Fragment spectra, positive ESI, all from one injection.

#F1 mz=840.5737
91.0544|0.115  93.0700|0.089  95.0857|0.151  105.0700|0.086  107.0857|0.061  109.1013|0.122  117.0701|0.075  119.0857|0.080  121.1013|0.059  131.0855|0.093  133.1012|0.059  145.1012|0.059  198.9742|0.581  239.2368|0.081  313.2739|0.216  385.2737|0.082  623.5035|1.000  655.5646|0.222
Best ion formula, uncertain: C46H83NO10P+. Retention time: 40.7 min.
Peak assignments: 655.5646 C43H75O4+; 385.2737 C25H37O3+; 313.2739 C19H37O3+; 239.2368 C16H31O+; 145.1012 C11H13+; 133.1012 C10H13+; 131.0855 C10H11+; 121.1013 C9H13+; 119.0857 C9H11+; 117.0701 C9H9+; 109.1013 C8H13+; 107.0857 C8H11+; 105.0700 C8H9+; 95.0857 C7H11+; 93.0700 C7H9+; 91.0544 C7H7+

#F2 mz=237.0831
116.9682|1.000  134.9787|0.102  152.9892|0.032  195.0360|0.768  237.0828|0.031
Likely calcium adduct ion: CaC8H21O3S+. Retention time: 40.7 min.

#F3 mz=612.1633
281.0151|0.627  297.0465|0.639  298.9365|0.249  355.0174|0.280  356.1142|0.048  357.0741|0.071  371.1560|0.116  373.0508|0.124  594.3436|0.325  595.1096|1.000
Likely siloxane background ion. This scan alone may not settle the call. Retention time: 40.8 min.

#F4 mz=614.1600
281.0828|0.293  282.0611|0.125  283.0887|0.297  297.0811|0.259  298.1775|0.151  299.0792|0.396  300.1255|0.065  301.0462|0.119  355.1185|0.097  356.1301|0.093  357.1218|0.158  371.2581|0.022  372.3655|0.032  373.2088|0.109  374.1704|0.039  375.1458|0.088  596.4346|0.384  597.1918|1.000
Likely siloxane background ion. This scan alone may not settle the call. Retention time: 40.9 min.

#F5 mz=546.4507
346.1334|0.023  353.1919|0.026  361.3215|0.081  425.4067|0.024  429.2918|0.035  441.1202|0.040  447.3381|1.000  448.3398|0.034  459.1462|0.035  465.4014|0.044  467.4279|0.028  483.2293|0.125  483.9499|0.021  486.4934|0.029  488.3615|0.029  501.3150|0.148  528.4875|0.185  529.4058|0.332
Best ion formula, uncertain: C34H60NO4+. This scan alone may not settle the call. Retention time: 40.9 min.

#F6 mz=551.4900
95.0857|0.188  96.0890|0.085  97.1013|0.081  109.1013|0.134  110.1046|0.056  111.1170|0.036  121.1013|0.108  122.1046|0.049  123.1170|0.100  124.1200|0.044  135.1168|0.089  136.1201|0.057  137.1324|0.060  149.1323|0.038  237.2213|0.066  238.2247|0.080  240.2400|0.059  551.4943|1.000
Fragments with one fitting formula: 149.1323 C11H17+, 137.1324 C10H17+, 135.1168 C10H15+, 123.1170 C9H15+, 121.1013 C9H13+, 111.1170 C8H15+, 109.1013 C8H13+, 97.1013 C7H13+, 95.0857 C7H11+. Retention time: 41.0 min.

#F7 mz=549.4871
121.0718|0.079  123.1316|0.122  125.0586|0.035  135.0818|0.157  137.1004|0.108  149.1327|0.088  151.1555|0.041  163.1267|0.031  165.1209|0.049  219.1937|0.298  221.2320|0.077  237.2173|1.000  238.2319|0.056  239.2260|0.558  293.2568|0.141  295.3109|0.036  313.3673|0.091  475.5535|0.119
The ion is C35H65O4+. This scan alone may not settle the call. Retention time: 41.1 min.

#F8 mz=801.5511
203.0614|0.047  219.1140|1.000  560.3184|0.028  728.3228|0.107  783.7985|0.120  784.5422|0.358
Best ion formula, uncertain: C48H73N4O6+. Another ion of the same compound would help confirm this. Retention time: 41.1 min.
Peak assignments: 219.1140 C12H15N2O2+

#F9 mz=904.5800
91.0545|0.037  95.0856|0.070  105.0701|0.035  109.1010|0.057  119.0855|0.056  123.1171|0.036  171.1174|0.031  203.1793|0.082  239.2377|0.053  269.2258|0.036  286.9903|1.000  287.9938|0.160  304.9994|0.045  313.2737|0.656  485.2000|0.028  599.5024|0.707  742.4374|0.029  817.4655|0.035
Fragments with one fitting formula: 119.0855 C9H11+, 109.1010 C8H13+, 95.0856 C7H11+. Retention time: 41.3 min.

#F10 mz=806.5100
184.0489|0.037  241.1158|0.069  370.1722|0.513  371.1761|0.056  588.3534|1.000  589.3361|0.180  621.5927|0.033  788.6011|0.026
Likely formula C48H69N3O6 ([M+Na]+, ion C48H69N3NaO6+). This scan alone may not settle the call. Retention time: 41.4 min.
Peak assignments: 589.3361 C34H48NNaO6+•; 241.1158 C9H18N2NaO4+
Possible structures for C48H69N3O6 [M+Na]+ (probability): Irganox 3114, CC(C)(C)c1cc(Cn2c(=O)n(Cc3cc(C(C)(C)C)c(O)c(C(C)(C)C)c3)c(=O)n(Cc3cc(C(C)(C)C)c(O)c(C(C)(C)C)c3)c2=O)cc(C(C)(C)C)c1O 30%; something else 70%

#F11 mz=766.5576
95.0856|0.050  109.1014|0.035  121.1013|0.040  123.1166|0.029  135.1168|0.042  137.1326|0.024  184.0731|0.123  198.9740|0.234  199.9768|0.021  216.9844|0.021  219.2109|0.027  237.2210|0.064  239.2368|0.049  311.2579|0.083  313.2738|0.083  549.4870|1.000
Best ion formula, uncertain: C40H81NO10P+. Retention time: 41.4 min.
Peak assignments: 549.4870 C35H65O4+; 313.2738 C19H37O3+; 311.2579 C19H35O3+; 239.2368 C16H31O+; 237.2210 C16H29O+; 184.0731 C5H15NO4P+; 135.1168 C10H15+; 95.0856 C7H11+

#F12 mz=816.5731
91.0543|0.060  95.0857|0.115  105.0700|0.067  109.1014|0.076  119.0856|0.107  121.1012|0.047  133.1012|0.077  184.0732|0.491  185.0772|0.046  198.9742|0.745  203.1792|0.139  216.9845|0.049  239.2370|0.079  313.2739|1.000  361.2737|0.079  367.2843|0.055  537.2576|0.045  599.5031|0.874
Fragments with one fitting formula: 133.1012 C10H13+, 119.0856 C9H11+, 109.1014 C8H13+, 105.0700 C8H9+, 95.0857 C7H11+, 91.0543 C7H7+. Retention time: 41.8 min.

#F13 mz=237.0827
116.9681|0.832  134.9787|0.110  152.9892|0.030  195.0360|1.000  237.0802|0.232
Likely calcium adduct ion: CaC8H21O3S+. Retention time: 41.9 min.

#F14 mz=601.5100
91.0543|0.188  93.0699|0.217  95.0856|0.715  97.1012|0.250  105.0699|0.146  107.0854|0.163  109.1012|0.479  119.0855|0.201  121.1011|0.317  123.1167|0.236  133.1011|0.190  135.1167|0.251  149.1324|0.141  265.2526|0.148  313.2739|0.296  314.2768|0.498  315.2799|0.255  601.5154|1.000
Fragments with one fitting formula: 149.1324 C11H17+, 135.1167 C10H15+, 133.1011 C10H13+, 123.1167 C9H15+, 121.1011 C9H13+, 119.0855 C9H11+, 109.1012 C8H13+, 107.0854 C8H11+, 105.0699 C8H9+, 97.1012 C7H13+, 95.0856 C7H11+, 93.0699 C7H9+, 91.0543 C7H7+. Commonly read as 91.0543 (benzyl or tropylium), though other structures fit. Retention time: 41.9 min.

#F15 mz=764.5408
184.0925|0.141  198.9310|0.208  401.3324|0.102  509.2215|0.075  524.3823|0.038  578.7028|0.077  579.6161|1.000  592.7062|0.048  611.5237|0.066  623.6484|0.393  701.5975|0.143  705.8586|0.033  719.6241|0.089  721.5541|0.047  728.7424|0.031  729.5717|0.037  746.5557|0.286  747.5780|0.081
Best ion formula, uncertain: C40H79NO10P+. This scan alone may not settle the call. Some main peaks are unassigned, so the spectrum may be mixed. Retention time: 42.1 min.

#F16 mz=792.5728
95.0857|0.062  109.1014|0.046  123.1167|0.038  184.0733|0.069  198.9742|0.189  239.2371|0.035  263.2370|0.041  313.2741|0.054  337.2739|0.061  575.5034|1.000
Best ion formula, uncertain: C42H83NO10P+. Retention time: 42.1 min.
Peak assignments: 575.5034 C37H67O4+; 337.2739 C21H37O3+; 313.2741 C19H37O3+; 263.2370 C18H31O+; 184.0733 C5H15NO4P+; 109.1014 C8H13+; 95.0857 C7H11+

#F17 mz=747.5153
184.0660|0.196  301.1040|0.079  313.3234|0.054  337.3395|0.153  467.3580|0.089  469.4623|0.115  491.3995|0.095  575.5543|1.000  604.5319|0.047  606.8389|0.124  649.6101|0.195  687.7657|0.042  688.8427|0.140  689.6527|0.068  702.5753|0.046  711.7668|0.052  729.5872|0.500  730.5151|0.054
Best ion formula, uncertain: C40H76O10P+. This scan alone may not settle the call. Retention time: 42.3 min.

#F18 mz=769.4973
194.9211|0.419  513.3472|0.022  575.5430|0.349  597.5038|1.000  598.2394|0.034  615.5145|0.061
Best ion formula, uncertain: C40H75NaO10P+. This scan alone may not settle the call. Retention time: 42.3 min.
Peak assignments: 615.5145 C36H72O5P+; 597.5038 C36H70O4P+; 575.5430 C38H71O3+

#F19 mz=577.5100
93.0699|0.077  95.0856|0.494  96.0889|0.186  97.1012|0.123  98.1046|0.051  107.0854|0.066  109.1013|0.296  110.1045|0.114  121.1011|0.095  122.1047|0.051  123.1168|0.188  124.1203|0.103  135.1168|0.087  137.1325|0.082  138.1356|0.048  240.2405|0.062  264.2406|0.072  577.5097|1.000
Fragments with one fitting formula: 137.1325 C10H17+, 135.1168 C10H15+, 123.1168 C9H15+, 121.1011 C9H13+, 109.1013 C8H13+, 107.0854 C8H11+, 97.1012 C7H13+, 95.0856 C7H11+, 93.0699 C7H9+. Retention time: 42.3 min.

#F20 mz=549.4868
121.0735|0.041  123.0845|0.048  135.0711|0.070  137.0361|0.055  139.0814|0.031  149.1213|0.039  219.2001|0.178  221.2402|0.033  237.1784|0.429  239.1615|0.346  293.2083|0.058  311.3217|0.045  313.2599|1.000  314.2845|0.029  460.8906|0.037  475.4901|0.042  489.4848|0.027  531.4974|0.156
The ion is C35H65O4+. This scan alone may not settle the call. Some main peaks are unassigned, so the spectrum may be mixed. Retention time: 42.3 min.

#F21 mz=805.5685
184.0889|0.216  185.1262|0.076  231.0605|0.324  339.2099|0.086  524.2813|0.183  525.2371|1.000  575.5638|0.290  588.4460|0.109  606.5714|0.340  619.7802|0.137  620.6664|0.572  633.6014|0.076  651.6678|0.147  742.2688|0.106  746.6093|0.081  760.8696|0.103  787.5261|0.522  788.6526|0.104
Best ion formula, uncertain: C42H82N2O10P+. Some main peaks are unassigned, so the spectrum may be mixed. Retention time: 42.4 min.

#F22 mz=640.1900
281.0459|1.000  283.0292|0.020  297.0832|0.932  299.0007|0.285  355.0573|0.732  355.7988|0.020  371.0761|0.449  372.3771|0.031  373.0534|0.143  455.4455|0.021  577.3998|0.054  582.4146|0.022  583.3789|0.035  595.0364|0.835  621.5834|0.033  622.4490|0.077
Likely siloxane background ion. This scan alone may not settle the call. Retention time: 42.4 min.

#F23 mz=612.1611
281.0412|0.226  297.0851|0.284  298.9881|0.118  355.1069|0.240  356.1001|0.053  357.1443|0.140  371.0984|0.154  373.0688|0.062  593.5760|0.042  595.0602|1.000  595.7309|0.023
Likely siloxane background ion. This scan alone may not settle the call. Retention time: 42.4 min.

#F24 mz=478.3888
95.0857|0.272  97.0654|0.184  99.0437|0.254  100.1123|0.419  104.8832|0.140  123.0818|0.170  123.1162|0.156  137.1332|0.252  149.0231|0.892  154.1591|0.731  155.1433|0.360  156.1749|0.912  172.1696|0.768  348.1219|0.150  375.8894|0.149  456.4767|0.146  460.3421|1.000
Best ion formula, uncertain: C29H52NO4+. This scan alone may not settle the call. Retention time: 42.5 min.
Peak assignments: 172.1696 C10H22NO+; 156.1749 C10H22N+; 155.1433 C10H19O+; 154.1591 C10H20N+; 149.0231 C8H5O3+; 137.1332 C10H17+; 123.1162 C9H15+; 100.1123 C6H14N+; 99.0437 C5H7O2+; 97.0654 C6H9O+; 95.0857 C7H11+

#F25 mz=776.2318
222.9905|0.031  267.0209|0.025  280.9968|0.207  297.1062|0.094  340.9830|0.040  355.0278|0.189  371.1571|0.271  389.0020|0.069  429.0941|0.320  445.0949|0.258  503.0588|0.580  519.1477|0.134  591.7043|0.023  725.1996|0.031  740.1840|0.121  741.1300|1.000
Likely siloxane background ion. This scan alone may not settle the call. Retention time: 42.6 min.

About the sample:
Organism: Mus musculus
MS platform: LTQ Orbitrap Velos
Sample: time: 4 days; treatment: mock infection (PBS); material: lung; method: lipidomics LC-MS/MS positive mode, LTQ Orbitrap Velos
Study: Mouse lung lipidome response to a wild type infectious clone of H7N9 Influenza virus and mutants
